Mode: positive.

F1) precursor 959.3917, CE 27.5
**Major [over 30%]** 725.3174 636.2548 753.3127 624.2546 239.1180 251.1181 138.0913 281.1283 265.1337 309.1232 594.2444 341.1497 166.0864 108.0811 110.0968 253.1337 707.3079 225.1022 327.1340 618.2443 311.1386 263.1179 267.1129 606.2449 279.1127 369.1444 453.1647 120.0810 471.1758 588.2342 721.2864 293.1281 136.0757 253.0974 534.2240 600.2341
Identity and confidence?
Small ions: 138.0913 C8H12NO+, 136.0757 C8H10NO+, 120.0810 C8H10N+, 110.0968 C7H12N+, 108.0811 C7H10N+. Commonly read as 136.0757 (tyrosine immonium), 120.0810 (phenylalanine immonium), though other structures fit. No formula scored well. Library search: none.

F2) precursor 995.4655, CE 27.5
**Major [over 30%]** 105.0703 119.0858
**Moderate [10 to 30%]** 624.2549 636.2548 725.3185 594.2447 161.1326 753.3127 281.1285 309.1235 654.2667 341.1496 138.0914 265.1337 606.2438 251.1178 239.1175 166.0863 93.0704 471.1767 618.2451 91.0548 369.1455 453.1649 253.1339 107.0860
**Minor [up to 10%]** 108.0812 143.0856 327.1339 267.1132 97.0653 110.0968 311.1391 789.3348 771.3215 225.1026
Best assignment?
Small ions: 161.1326 C12H17+, 143.0856 C11H11+, 138.0914 C8H12NO+, 119.0858 C9H11+, 110.0968 C7H12N+, 108.0812 C7H10N+, 107.0860 C8H11+, 105.0703 C8H9+, 97.0653 C6H9O+, 93.0704 C7H9+, 91.0548 C7H7+. No formula scored well. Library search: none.

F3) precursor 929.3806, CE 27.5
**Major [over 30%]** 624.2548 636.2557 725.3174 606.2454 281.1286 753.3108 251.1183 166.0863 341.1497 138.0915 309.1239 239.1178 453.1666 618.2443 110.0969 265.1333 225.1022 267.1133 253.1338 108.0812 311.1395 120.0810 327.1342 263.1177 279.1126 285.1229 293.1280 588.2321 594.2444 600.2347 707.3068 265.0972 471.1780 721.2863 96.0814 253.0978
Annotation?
Small ions: 138.0915 C8H12NO+, 120.0810 C8H10N+, 110.0969 C7H12N+, 108.0812 C7H10N+, 96.0814 C6H10N+. Commonly read as 120.0810 (phenylalanine immonium), though other structures fit. No formula scored well. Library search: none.

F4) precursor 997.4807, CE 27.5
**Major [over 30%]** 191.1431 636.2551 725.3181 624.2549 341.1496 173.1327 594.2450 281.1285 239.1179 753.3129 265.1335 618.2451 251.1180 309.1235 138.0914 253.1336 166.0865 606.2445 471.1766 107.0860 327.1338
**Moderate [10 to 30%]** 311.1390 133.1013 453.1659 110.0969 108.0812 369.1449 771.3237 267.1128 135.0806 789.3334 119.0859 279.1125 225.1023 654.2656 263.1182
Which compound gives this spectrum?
Small ions: 173.1327 C13H17+, 138.0914 C8H12NO+, 135.0806 C9H11O+, 133.1013 C10H13+, 119.0859 C9H11+, 110.0969 C7H12N+, 108.0812 C7H10N+, 107.0860 C8H11+. No formula scored well. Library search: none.

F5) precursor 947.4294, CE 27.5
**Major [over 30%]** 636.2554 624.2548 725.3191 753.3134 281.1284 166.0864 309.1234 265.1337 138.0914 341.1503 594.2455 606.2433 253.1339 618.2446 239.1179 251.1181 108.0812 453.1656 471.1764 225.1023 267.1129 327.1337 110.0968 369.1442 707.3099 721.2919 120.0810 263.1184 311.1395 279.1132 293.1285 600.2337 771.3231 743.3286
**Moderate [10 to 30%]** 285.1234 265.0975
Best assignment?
Small ions: 138.0914 C8H12NO+, 120.0810 C8H10N+, 110.0968 C7H12N+, 108.0812 C7H10N+. Commonly read as 120.0810 (phenylalanine immonium), though other structures fit. No formula scored well. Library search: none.

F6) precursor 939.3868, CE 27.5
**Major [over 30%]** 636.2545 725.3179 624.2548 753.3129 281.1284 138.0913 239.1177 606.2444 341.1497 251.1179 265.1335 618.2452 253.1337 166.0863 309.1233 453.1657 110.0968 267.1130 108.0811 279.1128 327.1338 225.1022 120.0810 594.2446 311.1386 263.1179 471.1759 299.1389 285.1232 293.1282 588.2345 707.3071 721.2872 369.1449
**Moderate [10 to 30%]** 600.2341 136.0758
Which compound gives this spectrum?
Small ions: 138.0913 C8H12NO+, 136.0758 C8H10NO+, 120.0810 C8H10N+, 110.0968 C7H12N+, 108.0811 C7H10N+. Commonly read as 136.0758 (tyrosine immonium), 120.0810 (phenylalanine immonium), though other structures fit. No formula scored well. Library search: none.

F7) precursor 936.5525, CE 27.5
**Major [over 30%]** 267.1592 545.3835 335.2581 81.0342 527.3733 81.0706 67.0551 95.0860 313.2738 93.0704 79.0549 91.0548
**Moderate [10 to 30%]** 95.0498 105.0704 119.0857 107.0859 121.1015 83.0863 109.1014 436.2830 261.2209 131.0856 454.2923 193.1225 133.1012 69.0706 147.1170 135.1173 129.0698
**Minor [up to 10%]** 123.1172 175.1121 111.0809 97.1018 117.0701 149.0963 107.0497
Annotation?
Small ions: 149.0963 C10H13O+, 147.1170 C11H15+, 135.1173 C10H15+, 133.1012 C10H13+, 131.0856 C10H11+, 129.0698 C10H9+, 123.1172 C9H15+, 121.1015 C9H13+, 119.0857 C9H11+, 117.0701 C9H9+, 111.0809 C7H11O+, 109.1014 C8H13+, 107.0859 C8H11+, 107.0497 C7H7O+, 105.0704 C8H9+, 97.1018 C7H13+, 95.0860 C7H11+, 95.0498 C6H7O+, 93.0704 C7H9+, 91.0548 C7H7+, 83.0863 C6H11+, 81.0706 C6H9+, 81.0342 C5H5O+, 79.0549 C6H7+, 69.0706 C5H9+. Commonly read as 91.0548 (benzyl or tropylium), though other structures fit. No formula scored well. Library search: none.

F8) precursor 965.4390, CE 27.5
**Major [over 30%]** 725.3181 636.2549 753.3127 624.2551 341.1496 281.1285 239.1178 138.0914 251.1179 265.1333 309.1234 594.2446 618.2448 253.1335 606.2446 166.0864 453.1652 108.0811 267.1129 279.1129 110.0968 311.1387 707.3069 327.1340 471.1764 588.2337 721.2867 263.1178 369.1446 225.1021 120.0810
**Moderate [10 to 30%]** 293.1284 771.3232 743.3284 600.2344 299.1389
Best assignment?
Small ions: 138.0914 C8H12NO+, 120.0810 C8H10N+, 110.0968 C7H12N+, 108.0811 C7H10N+. Commonly read as 120.0810 (phenylalanine immonium), though other structures fit. No formula scored well. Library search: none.

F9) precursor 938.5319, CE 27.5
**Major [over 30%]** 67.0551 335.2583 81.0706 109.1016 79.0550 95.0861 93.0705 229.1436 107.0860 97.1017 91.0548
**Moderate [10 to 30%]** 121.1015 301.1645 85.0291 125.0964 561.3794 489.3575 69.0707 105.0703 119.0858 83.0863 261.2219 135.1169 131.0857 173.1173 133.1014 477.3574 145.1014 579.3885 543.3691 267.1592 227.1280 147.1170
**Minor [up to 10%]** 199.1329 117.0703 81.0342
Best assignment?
Small ions: 173.1173 C9H17O3+, 147.1170 C11H15+, 145.1014 C11H13+, 135.1169 C10H15+, 133.1014 C10H13+, 131.0857 C10H11+, 125.0964 C8H13O+, 121.1015 C9H13+, 119.0858 C9H11+, 117.0703 C9H9+, 109.1016 C8H13+, 107.0860 C8H11+, 105.0703 C8H9+, 97.1017 C7H13+, 95.0861 C7H11+, 93.0705 C7H9+, 91.0548 C7H7+, 85.0291 C4H5O2+, 83.0863 C6H11+, 81.0706 C6H9+, 81.0342 C5H5O+, 79.0550 C6H7+. Commonly read as 91.0548 (benzyl or tropylium), though other structures fit. No formula scored well. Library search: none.

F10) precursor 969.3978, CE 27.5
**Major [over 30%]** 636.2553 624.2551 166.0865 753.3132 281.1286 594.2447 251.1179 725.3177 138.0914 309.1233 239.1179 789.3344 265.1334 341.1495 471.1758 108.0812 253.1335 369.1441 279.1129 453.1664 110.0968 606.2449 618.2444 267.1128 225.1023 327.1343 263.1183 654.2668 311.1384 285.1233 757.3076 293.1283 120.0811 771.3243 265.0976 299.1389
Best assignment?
Losses from the precursor: C6H12O6 to 789.3344. Small ions: 138.0914 C8H12NO+, 120.0811 C8H10N+, 110.0968 C7H12N+, 108.0812 C7H10N+. Commonly read as 120.0811 (phenylalanine immonium), though other structures fit. No formula scored well. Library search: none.

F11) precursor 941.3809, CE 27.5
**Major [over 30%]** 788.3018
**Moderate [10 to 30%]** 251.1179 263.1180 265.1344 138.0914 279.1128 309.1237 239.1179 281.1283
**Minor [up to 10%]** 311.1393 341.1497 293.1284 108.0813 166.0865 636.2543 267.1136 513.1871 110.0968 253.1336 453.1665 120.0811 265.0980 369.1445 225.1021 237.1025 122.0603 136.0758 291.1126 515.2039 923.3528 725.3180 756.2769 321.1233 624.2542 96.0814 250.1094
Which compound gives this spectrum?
Small ions: 138.0914 C8H12NO+, 136.0758 C8H10NO+, 122.0603 C7H8NO+, 120.0811 C8H10N+, 110.0968 C7H12N+, 108.0813 C7H10N+. No formula scored well. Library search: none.

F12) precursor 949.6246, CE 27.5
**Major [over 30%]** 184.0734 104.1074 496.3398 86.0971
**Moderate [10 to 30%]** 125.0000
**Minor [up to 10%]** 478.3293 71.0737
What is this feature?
Small ions: 104.1074 C5H14NO+, 86.0971 C5H12N+. Commonly read as 104.1074 (choline), though other structures fit. No formula scored well. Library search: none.

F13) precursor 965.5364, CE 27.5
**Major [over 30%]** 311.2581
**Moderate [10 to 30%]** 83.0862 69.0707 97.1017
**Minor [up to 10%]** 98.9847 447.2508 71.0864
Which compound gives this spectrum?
Best ion formula, uncertain: C44H87O18P2+.
Annotated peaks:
  447.2508 C22H40O7P+
  311.2581 C19H35O3+
  98.9847 H4O4P+
  97.1017 C7H13+
  83.0862 C6H11+
  71.0864 C5H11+
  69.0707 C5H9+

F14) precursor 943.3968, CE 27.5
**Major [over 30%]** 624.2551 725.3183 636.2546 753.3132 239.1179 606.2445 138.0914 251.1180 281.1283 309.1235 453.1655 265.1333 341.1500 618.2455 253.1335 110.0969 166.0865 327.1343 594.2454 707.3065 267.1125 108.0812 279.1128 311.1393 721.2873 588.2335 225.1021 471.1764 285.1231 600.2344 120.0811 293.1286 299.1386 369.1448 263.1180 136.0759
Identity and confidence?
Small ions: 138.0914 C8H12NO+, 136.0759 C8H10NO+, 120.0811 C8H10N+, 110.0969 C7H12N+, 108.0812 C7H10N+. Commonly read as 136.0759 (tyrosine immonium), 120.0811 (phenylalanine immonium), though other structures fit. No formula scored well. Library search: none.

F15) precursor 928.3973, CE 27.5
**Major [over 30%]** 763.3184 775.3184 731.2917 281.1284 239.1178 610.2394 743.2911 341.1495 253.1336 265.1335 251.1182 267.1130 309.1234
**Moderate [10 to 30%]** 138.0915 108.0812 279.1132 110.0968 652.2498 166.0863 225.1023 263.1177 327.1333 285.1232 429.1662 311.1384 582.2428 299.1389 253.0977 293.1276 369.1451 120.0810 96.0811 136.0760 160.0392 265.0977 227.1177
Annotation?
Small ions: 138.0915 C8H12NO+, 136.0760 C8H10NO+, 120.0810 C8H10N+, 110.0968 C7H12N+, 108.0812 C7H10N+, 96.0811 C6H10N+. No formula scored well. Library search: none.

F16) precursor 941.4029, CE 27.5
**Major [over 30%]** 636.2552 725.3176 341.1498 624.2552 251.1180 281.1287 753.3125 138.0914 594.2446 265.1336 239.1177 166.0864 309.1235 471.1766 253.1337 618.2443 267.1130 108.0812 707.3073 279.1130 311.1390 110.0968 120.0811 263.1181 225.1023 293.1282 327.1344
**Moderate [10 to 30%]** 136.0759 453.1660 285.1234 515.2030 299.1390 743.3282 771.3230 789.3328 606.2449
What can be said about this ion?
Small ions: 138.0914 C8H12NO+, 136.0759 C8H10NO+, 120.0811 C8H10N+, 110.0968 C7H12N+, 108.0812 C7H10N+. Commonly read as 136.0759 (tyrosine immonium), 120.0811 (phenylalanine immonium), though other structures fit. No formula scored well. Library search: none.

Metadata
Species named by the depositors: Musa balbisiana
Acquired on: Q Exactive
Dataset: Reference metabolome of Musa balbisiana, several tissues, redundant spectra removed
